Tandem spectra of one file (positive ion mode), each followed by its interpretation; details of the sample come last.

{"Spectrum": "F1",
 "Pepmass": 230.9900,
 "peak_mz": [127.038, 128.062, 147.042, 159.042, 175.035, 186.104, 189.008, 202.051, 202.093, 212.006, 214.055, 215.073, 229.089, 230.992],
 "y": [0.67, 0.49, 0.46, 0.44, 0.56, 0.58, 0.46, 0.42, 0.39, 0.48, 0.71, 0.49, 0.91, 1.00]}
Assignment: Best ion formula, uncertain: C6H8KO7+. Another ion of the same compound would help confirm this. Retention time: 0.3 min.

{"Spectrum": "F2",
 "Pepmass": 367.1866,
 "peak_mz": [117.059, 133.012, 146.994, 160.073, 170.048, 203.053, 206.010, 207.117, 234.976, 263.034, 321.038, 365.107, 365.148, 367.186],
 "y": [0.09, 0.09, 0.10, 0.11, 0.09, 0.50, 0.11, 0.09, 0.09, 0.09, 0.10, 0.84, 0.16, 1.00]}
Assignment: Composition C18H27N2O6+; not identified further. This scan alone may not settle the call. Some main peaks are unassigned, so the spectrum may be mixed. Retention time: 0.3 min.

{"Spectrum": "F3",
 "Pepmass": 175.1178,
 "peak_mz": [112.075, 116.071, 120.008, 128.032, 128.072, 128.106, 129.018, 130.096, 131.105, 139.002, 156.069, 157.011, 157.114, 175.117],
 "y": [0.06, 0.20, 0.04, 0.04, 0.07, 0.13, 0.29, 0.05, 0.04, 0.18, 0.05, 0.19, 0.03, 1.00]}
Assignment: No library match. Formula: undetermined. Neutral losses: CH3NO to 130.096. Low-mass fragments fit 130.096 C5H12N3O+, 116.071 C5H10NO2+. Retention time: 0.3 min.

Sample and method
Organism: Citrus sinensis
MS platform: maXis 4G
Preparation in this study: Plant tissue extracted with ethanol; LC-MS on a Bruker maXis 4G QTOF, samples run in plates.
Run details: strain: Hamlin; hlb disease rating: 1.5; health: Survivor; genotype: rootstock: Swingle; material: Leaf
Project: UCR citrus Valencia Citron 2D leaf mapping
